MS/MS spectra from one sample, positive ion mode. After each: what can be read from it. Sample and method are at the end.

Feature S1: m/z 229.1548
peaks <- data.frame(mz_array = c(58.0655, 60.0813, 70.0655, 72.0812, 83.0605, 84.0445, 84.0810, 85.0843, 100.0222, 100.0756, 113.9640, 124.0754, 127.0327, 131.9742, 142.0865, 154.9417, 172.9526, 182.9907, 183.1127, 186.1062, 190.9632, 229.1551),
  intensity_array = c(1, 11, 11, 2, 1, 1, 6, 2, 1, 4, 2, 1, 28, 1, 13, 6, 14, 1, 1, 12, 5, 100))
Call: The ion is C11H21N2O3+. This scan alone may not settle the call. Eluted at 0.4 min.

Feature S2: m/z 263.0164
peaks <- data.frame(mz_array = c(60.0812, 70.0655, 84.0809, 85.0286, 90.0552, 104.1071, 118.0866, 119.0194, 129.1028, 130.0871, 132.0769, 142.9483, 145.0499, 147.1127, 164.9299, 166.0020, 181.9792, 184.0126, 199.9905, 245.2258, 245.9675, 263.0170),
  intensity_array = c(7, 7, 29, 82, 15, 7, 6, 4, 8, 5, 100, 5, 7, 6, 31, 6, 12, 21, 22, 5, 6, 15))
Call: Low-mass fragments fit 85.0286 C4H5O2+, 60.0812 C3H10N+. Eluted at 0.2 min.

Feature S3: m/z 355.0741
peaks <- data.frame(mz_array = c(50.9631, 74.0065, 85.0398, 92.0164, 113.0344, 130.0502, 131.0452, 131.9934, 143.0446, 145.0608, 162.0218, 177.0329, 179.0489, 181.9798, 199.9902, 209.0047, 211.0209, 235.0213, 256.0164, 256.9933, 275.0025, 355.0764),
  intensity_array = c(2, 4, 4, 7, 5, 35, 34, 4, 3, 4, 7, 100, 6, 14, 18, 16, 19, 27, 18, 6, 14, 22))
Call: [M+H]+ of C10H18N4O6S2; probably Cys-Gly disulfide, NC(CSSCC(N)C(=O)NCC(=O)O)C(=O)NCC(=O)O or a near isomer. Eluted at 0.3 min.
Peak assignments: 74.0065 C2H4NS+; 92.0164 C2H6NOS+; 113.0344 C4H5N2O2+; 130.0502 C5H8NO3+; 131.0452 C4H7N2O3+; 162.0218 C5H8NO3S+; 177.0329 C5H9N2O3S+; 179.0489 C5H11N2O3S+; 209.0047 C5H9N2O3S2+; 211.0209 C5H11N2O3S2+; 235.0213 C7H11N2O3S2+; 275.0025 C8H9N3O4S2+•; 355.0764 precursor
Candidates for C10H18N4O6S2 [M+H]+, with the chance of each: Cys-Gly disulfide, NC(CSSCC(N)C(=O)NCC(=O)O)C(=O)NCC(=O)O 0.72; something else 0.28

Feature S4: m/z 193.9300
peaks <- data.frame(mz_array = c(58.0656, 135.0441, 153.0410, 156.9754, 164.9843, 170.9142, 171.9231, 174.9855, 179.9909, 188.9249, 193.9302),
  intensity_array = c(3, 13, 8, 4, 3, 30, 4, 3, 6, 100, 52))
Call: Reads as inorganic or metal-containing ion. Eluted at 0.3 min.

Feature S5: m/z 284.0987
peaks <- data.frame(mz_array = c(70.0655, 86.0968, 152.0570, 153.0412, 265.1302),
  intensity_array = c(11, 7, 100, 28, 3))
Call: [M+H]+ of C10H13N5O5; best candidate, uncertain: Guanosine, Nc1nc2c(ncn2C2OC(CO)C(O)C2O)c(=O)[nH]1. Eluted at 0.4 min.
Peak assignments: 70.0655 C4H8N+; 152.0570 C5H6N5O+; 153.0412 C5H5N4O2+
Candidates for C10H13N5O5 [M+H]+, with the chance of each: Guanosine, Nc1nc2c(ncn2C2OC(CO)C(O)C2O)c(=O)[nH]1 0.66; something else 0.34

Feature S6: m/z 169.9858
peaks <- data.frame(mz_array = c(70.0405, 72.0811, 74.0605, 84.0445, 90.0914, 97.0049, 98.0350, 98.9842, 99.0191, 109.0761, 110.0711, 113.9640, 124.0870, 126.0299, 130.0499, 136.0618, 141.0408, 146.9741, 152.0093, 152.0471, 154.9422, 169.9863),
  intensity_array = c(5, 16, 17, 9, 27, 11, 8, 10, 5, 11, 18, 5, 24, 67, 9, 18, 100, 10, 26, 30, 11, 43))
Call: Not annotated. Eluted at 0.3 min.

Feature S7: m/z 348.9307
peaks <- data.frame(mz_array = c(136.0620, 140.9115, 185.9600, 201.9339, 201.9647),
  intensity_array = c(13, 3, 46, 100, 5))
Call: Reads as inorganic or metal-containing ion. Eluted at 0.3 min.

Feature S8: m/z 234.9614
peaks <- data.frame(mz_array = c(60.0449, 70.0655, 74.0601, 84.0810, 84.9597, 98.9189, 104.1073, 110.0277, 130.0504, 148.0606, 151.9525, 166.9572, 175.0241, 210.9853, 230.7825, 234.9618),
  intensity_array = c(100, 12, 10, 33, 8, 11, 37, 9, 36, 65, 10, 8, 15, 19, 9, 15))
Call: Reads as inorganic or metal-containing ion. This scan alone may not settle the call. Eluted at 0.2 min.

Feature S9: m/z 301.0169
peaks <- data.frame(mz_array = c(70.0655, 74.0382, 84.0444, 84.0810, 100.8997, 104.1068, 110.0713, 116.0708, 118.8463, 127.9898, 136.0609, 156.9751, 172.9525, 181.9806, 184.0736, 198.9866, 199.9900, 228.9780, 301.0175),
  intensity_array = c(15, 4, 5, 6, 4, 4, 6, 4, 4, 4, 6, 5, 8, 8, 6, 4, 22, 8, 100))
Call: Low-mass fragments fit 84.0810 C5H10N+, 84.0444 C4H6NO+, 70.0655 C4H8N+. Eluted at 0.3 min.

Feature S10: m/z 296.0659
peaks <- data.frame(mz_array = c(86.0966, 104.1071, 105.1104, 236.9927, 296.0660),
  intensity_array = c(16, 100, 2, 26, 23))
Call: Likely Glycero-3-phosphocholine, C[N+](C)(C)CCOP(=O)([O-])OCC(O)CO (C8H20NO6P, [M+K]+). Class: Glycerophospholipids. Eluted at 0.3 min.
Peak assignments: 86.0966 C5H12N+; 104.1071 C5H14NO+ choline; 236.9927 C5H11KO6P+ (*CCOP(=O)([O-])OCC(O)CO); 296.0660 precursor
Candidates for C8H20NO6P [M+K]+, with the chance of each: Glycero-3-phosphocholine, C[N+](C)(C)CCOP(=O)([O-])OCC(O)CO 0.87; something else 0.13

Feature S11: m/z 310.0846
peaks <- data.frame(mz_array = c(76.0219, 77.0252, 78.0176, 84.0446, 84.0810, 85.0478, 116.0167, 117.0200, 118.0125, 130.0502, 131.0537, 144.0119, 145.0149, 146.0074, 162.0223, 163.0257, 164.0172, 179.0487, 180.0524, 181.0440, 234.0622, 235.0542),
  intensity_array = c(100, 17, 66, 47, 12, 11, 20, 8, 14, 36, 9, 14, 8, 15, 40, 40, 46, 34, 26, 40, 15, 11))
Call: Low-mass fragments fit 130.0502 C5H8NO3+, 84.0810 C5H10N+, 84.0446 C4H6NO+. Eluted at 0.3 min.

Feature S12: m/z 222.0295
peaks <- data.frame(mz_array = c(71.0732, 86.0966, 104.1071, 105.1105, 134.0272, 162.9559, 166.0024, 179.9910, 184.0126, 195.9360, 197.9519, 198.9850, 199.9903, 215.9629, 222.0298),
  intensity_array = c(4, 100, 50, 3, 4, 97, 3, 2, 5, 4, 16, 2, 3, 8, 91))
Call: [M+K]+ of C5H14NO4P; best candidate, uncertain: Phosphocholine, C[N+](C)(C)CCOP(=O)([O-])O. Eluted at 0.3 min.
Peak assignments: 86.0966 C5H12N+; 104.1071 C5H14NO+; 162.9559 C2H5KO4P+ (loss of C3H9N); 222.0298 precursor
Candidates for C5H14NO4P [M+K]+, with the chance of each: Phosphocholine, C[N+](C)(C)CCOP(=O)([O-])O 0.63; something else 0.37

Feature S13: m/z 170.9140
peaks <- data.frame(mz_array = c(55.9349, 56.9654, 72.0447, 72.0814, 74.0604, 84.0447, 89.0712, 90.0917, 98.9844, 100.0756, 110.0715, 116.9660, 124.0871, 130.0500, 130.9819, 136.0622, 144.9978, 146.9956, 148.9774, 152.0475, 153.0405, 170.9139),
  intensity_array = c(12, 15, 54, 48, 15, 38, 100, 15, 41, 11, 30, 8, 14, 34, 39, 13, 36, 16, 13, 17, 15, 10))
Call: Unknown. Eluted at 0.4 min.

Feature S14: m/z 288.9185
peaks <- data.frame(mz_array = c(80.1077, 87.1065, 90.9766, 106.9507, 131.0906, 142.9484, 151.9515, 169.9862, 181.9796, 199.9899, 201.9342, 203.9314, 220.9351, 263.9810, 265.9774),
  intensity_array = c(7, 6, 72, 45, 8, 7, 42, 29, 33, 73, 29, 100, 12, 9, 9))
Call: Reads as inorganic or metal-containing ion. Eluted at 0.2 min.

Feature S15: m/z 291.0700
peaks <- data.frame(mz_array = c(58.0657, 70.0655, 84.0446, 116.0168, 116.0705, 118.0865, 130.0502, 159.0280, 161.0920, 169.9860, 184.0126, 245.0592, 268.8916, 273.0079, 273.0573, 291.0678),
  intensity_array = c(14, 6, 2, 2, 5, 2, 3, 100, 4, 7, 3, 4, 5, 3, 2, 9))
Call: Likely Inosine, O=c1nc[nH]c2c1ncn2C1OC(CO)C(O)C1O (C10H12N4O5, [M+Na]+). Class: Purine nucleosides. Eluted at 0.3 min.
Peak assignments: 58.0657 C3H8N+; 70.0655 C4H8N+; 116.0705 C5H10NO2+; 159.0280 C5H4N4NaO+; 291.0678 precursor
Candidates for C10H12N4O5 [M+Na]+, with the chance of each: Inosine, O=c1nc[nH]c2c1ncn2C1OC(CO)C(O)C1O 0.70; Allopurinol riboside, OCC1OC(n2ncc3c(O)ncnc32)C(O)C1O 0.04; something else 0.26

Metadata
Organism: Mus musculus
MS platform: Q Exactive
Material: colon
Extract: methanol-water (1:1)
Method: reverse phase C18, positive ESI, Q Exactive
Project: ABX 3D Mouse Plates 1-16
Repository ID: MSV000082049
